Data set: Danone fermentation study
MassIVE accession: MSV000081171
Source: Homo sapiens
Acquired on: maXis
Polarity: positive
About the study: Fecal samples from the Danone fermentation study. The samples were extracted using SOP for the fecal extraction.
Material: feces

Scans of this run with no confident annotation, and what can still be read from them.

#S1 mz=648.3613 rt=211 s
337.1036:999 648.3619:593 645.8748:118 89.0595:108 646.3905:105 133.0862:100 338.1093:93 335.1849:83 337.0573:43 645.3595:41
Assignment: Fragments with one fitting formula: 133.0862 C6H13O3+, 89.0595 C4H9O2+.

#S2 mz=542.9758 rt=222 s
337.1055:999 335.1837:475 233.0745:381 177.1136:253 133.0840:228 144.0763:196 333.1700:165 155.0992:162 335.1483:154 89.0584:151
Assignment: Fragments with one fitting formula: 144.0763 C5H10N3O2+.

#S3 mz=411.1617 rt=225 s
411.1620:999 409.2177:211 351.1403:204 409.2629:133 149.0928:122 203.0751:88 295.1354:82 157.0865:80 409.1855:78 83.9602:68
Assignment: Ion formula probably C18H28NaO9+. This scan alone may not settle the call.

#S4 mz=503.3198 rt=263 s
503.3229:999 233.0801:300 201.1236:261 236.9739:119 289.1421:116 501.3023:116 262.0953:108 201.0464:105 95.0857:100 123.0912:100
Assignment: Fragments with one fitting formula: 123.0912 C7H11N2+, 95.0857 C7H11+.

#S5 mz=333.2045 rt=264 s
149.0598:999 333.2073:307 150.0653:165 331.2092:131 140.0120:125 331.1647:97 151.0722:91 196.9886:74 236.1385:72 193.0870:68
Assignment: Composition C20H29O4+; not identified further. This scan alone may not settle the call.
Fragment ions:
- 333.2073 C20H29O4+ (precursor)
- 149.0598 C9H9O2+

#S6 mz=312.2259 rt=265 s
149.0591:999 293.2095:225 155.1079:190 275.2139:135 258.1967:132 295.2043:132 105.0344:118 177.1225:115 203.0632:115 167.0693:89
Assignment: Not annotated.

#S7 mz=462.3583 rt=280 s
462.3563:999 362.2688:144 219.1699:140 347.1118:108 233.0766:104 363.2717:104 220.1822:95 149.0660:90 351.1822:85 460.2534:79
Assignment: Ion formula probably C28H48NO4+.

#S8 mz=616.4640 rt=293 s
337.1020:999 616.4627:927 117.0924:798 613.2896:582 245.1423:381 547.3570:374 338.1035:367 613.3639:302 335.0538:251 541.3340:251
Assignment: Ion formula probably C30H66NO11+. This ion alone may not settle the call.
